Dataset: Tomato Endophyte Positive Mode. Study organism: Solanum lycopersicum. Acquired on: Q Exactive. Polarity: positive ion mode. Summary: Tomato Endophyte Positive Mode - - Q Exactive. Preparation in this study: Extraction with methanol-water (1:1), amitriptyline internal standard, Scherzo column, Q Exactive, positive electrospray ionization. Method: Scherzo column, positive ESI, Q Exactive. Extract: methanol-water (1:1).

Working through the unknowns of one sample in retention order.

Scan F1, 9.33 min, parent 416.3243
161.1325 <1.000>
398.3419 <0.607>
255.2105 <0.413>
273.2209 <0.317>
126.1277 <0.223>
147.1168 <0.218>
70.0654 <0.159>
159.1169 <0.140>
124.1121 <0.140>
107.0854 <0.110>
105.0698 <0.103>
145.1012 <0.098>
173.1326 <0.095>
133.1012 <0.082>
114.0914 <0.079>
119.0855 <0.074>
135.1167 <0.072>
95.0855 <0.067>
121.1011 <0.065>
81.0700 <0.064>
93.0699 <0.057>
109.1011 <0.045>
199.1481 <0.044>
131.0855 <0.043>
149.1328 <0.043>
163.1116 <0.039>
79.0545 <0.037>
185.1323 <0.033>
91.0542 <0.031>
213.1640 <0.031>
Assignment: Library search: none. No confident formula. Low-mass fragments fit 173.1326 C13H17+, 161.1325 C12H17+, 159.1169 C12H15+, 147.1168 C11H15+, 145.1012 C11H13+, 135.1167 C10H15+, 133.1012 C10H13+, 126.1277 C8H16N+, 124.1121 C8H14N+, 121.1011 C9H13+, 119.0855 C9H11+, 114.0914 C6H12NO+, 107.0854 C8H11+, 105.0698 C8H9+, 95.0855 C7H11+, 93.0699 C7H9+, 81.0700 C6H9+, 70.0654 C4H8N+.

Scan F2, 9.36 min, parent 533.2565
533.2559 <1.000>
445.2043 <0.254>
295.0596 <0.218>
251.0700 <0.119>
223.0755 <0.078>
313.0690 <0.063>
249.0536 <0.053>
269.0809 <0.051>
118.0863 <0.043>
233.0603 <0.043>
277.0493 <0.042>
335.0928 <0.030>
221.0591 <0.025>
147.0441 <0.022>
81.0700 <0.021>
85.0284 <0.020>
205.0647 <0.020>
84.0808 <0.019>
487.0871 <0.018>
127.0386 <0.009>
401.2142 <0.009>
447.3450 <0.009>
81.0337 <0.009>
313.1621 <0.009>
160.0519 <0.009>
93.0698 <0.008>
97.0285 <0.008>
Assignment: Likely formula C23H42O12 ([M+Na]+, ion C23H42NaO12+). Confidence 0.73.
Assigned peaks: 533.2559 = precursor; 445.2043 = C19H34NaO10+ (C4H8O2 lost); 269.0809 = C16H13O4+; 251.0700 = C16H11O3+; 233.0603 = C16H9O2+; 223.0755 = C15H11O2+; 221.0591 = C15H9O2+; 205.0647 = C15H9O+; 147.0441 = C9H7O2+; 85.0284 = C4H5O2+; 81.0700 = C6H9+

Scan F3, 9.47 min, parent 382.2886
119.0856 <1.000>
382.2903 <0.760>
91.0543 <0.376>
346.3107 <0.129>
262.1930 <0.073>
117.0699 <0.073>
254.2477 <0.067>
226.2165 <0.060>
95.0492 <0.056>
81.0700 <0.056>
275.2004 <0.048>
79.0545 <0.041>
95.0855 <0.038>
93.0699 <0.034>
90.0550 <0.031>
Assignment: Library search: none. No confident formula. Low-mass fragments fit 119.0856 C9H11+, 117.0699 C9H9+, 95.0492 C6H7O+, 91.0543 C7H7+, 81.0700 C6H9+.

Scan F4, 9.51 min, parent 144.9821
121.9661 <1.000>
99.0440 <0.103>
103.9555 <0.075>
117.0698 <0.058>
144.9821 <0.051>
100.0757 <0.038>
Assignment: Reads as inorganic or metal-containing ion. This scan alone may not settle the call. Confidence 0.78.

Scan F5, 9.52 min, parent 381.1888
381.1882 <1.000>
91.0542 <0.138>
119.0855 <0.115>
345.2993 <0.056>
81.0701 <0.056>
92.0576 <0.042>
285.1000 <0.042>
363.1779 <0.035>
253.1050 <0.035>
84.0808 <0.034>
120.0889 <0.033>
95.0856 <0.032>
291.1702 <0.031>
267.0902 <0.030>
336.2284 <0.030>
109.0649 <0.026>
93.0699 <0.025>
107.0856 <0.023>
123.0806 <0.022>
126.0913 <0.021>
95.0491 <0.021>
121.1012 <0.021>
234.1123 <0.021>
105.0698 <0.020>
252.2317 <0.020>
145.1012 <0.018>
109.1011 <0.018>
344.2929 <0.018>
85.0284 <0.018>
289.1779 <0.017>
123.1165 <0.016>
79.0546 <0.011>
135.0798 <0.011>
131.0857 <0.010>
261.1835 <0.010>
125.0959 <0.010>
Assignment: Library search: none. No confident formula. Losses from the precursor: H2O to 363.1779. Low-mass fragments fit 145.1012 C11H13+, 131.0857 C10H11+, 126.0913 C7H12NO+, 125.0959 C8H13O+, 123.1165 C9H15+, 123.0806 C8H11O+, 121.1012 C9H13+, 119.0855 C9H11+, 109.1011 C8H13+, 109.0649 C7H9O+, 107.0856 C8H11+, 105.0698 C8H9+, 95.0856 C7H11+, 95.0491 C6H7O+, 93.0699 C7H9+, 91.0542 C7H7+, 85.0284 C4H5O2+, 84.0808 C5H10N+, 81.0701 C6H9+, 79.0546 C6H7+.

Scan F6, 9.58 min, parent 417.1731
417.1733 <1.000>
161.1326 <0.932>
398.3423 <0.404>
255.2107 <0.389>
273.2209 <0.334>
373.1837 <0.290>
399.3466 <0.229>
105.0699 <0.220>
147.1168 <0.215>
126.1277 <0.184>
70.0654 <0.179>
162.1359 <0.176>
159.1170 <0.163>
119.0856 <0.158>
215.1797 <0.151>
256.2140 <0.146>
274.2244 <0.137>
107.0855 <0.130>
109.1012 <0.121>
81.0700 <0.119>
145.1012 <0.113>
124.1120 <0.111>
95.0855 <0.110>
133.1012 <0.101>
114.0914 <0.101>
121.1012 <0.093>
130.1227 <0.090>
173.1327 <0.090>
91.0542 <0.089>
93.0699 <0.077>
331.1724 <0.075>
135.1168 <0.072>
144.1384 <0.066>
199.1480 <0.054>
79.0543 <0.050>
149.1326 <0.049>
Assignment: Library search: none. No confident formula. Losses from the precursor: CO2 to 373.1837. Low-mass fragments fit 173.1327 C13H17+, 161.1326 C12H17+, 159.1170 C12H15+, 149.1326 C11H17+, 147.1168 C11H15+, 145.1012 C11H13+, 144.1384 C8H18NO+, 135.1168 C10H15+, 133.1012 C10H13+, 130.1227 C7H16NO+, 126.1277 C8H16N+, 124.1120 C8H14N+, 121.1012 C9H13+, 119.0856 C9H11+, 114.0914 C6H12NO+, 109.1012 C8H13+, 107.0855 C8H11+, 105.0699 C8H9+, 95.0855 C7H11+, 93.0699 C7H9+, 91.0542 C7H7+, 81.0700 C6H9+, 79.0543 C6H7+, 70.0654 C4H8N+.

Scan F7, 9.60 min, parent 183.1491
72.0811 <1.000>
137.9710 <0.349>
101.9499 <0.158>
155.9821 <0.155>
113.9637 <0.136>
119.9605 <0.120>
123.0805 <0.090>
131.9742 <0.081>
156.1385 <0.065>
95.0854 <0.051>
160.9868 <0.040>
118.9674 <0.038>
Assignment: Likely formula C10H18N2O ([M+H]+, ion C10H19N2O+). Confidence 0.88.
Assigned peaks: 156.1385 = C9H18NO+ (HCN lost); 123.0805 = C8H11O+ (C2H8N2 lost); 95.0854 = C7H11+ (C3H8N2O lost); 72.0811 = C4H10N+

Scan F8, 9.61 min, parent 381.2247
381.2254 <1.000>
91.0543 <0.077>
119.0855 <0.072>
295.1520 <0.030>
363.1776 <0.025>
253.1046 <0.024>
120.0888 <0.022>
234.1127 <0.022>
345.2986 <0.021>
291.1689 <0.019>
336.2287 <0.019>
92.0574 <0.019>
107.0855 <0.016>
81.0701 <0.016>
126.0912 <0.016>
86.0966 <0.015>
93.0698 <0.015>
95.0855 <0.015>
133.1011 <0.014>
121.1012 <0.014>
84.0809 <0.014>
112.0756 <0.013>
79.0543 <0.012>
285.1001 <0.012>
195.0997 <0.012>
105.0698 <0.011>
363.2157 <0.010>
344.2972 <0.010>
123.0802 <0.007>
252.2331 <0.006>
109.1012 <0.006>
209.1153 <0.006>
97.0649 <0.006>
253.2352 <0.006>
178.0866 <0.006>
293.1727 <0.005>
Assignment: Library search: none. No confident formula. Low-mass fragments fit 133.1011 C10H13+, 126.0912 C7H12NO+, 123.0802 C8H11O+, 121.1012 C9H13+, 119.0855 C9H11+, 112.0756 C6H10NO+, 109.1012 C8H13+, 107.0855 C8H11+, 105.0698 C8H9+, 97.0649 C6H9O+, 95.0855 C7H11+, 93.0698 C7H9+, 91.0543 C7H7+, 86.0966 C5H12N+, 84.0809 C5H10N+, 81.0701 C6H9+, 79.0543 C6H7+.

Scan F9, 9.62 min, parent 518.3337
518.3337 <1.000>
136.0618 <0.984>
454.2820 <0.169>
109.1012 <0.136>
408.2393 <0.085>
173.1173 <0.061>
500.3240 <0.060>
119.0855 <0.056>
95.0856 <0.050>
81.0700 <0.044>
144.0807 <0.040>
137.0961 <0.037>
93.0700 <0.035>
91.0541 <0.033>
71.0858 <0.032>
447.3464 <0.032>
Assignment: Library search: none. Tentative formulas, best first: C27H44N5O5+ (93% of fragment height). Top candidate: [M+H]+ of C27H43N5O5. If C27H44N5O5+: assigned ions: 500.3240 C27H42N5O4+, 454.2820 C25H36N5O3+, 173.1173 C9H17O3+, 144.0807 C10H10N+, 136.0618 C5H6N5+, 119.0855 C9H11+, 109.1012 C8H13+, 95.0856 C7H11+, 81.0700 C6H9+.

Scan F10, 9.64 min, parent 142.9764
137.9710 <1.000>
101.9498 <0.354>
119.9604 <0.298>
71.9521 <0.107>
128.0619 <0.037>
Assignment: Reads as inorganic or metal-containing ion. Confidence 0.80.

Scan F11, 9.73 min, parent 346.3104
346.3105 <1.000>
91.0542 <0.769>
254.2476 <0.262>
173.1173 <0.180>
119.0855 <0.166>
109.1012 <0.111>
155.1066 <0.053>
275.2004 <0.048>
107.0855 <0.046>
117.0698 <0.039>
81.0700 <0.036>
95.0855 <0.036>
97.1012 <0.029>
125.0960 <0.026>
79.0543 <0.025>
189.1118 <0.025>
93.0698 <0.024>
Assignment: Best ion formula, uncertain: C23H40NO+. Confidence 0.69.
Assigned peaks: 346.3105 = precursor; 254.2476 = C16H32NO+ (C7H8 lost); 119.0855 = C9H11+; 117.0698 = C9H9+; 109.1012 = C8H13+; 107.0855 = C8H11+; 95.0855 = C7H11+; 91.0542 = C7H7+; 81.0700 = C6H9+

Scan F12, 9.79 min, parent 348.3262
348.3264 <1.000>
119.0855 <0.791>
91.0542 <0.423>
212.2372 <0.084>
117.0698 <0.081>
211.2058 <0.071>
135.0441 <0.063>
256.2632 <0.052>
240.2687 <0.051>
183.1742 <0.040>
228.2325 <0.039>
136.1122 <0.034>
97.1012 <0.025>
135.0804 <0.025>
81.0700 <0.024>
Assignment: Best ion formula, uncertain: C23H42NO+. Confidence 0.86.
Assigned peaks: 348.3264 = precursor; 256.2632 = C16H34NO+ (C7H8 lost); 240.2687 = C16H34N+; 228.2325 = C14H30NO+; 212.2372 = C14H30N+; 211.2058 = C14H27O+; 183.1742 = C12H23O+; 136.1122 = C9H14N+; 119.0855 = C9H11+; 117.0698 = C9H9+; 91.0542 = C7H7+

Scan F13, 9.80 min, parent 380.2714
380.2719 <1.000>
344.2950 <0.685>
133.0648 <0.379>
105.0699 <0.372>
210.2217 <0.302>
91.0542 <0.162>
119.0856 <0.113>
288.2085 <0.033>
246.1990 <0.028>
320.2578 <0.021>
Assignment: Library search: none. No confident formula. Losses from the precursor: HCl to 344.2950. Low-mass fragments fit 119.0856 C9H11+, 105.0699 C8H9+, 91.0542 C7H7+.

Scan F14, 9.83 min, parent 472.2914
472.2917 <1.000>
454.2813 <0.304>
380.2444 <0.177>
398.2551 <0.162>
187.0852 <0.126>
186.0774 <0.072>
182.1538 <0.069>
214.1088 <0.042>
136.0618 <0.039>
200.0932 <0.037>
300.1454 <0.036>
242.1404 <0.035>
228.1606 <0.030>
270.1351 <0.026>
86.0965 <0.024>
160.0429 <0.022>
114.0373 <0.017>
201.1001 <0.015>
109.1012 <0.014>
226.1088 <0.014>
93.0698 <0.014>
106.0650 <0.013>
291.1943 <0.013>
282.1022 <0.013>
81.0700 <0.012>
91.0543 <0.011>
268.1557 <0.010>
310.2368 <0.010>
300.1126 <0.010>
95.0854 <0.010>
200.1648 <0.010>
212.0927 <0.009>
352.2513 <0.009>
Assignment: Best ion formula, uncertain: C25H38N5O4+. Confidence 0.70.
Assigned peaks: 472.2917 = precursor; 454.2813 = C25H36N5O3+ (H2O lost); 398.2551 = C22H32N5O2+ (C3H6O2 lost); 380.2444 = C22H30N5O+ (C3H8O3 lost); 300.1454 = C15H18N5O2+; 270.1351 = C14H16N5O+; 242.1404 = C13H16N5+; 226.1088 = C12H12N5+; 214.1088 = C11H12N5+; 200.0932 = C10H10N5+; 187.0852 = C9H9N5+•; 186.0774 = C9H8N5+; 182.1538 = C11H20NO+; 136.0618 = C5H6N5+; 109.1012 = C8H13+; 106.0650 = C7H8N+; 93.0698 = C7H9+; 86.0965 = C5H12N+

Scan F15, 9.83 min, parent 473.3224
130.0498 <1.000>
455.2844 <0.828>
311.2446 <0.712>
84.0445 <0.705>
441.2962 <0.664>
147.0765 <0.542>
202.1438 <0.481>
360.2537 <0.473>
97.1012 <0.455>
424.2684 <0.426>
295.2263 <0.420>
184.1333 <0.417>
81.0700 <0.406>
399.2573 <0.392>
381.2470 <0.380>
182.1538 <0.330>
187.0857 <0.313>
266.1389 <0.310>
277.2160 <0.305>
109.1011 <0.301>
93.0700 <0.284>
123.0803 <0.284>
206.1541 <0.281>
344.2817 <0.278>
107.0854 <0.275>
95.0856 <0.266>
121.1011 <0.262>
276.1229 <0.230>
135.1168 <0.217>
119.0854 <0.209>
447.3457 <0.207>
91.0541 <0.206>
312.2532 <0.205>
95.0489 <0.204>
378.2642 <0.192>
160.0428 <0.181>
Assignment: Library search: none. No confident formula. Losses from the precursor: CH4O to 441.2962. Low-mass fragments fit 147.0765 C5H11N2O3+, 135.1168 C10H15+, 130.0498 C5H8NO3+, 123.0803 C8H11O+, 121.1011 C9H13+, 119.0854 C9H11+, 109.1011 C8H13+, 107.0854 C8H11+, 97.1012 C7H13+, 95.0856 C7H11+, 95.0489 C6H7O+, 93.0700 C7H9+, 91.0541 C7H7+, 84.0445 C4H6NO+, 81.0700 C6H9+.

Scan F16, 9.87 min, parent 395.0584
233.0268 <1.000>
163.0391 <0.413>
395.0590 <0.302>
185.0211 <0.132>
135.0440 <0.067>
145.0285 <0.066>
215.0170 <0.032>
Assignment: [M+Na]+ of C15H16O11; best candidate, uncertain: 2-O-caffeoylglucaric acid, O=C(C=Cc1ccc(O)c(O)c1)OC(C(=O)O)C(O)C(O)C(O)C(=O)O. Class: Organooxygen compounds. Confidence 0.60.
Candidates for C15H16O11 [M+Na]+, with the chance of each: 0.60 2-O-caffeoylglucaric acid, O=C(C=Cc1ccc(O)c(O)c1)OC(C(=O)O)C(O)C(O)C(O)C(=O)O; 0.04 O=C(C=Cc1ccc(O)c(O)c1)OC(=O)C(O)C(O)C(O)C(O)C(=O)O; 0.36 not listed
Assigned peaks: 395.0590 = precursor; 233.0268 = C6H10NaO8+; 185.0211 = C9H6NaO3+; 163.0391 = C9H7O3+; 145.0285 = C9H5O2+; 135.0440 = C8H7O2+
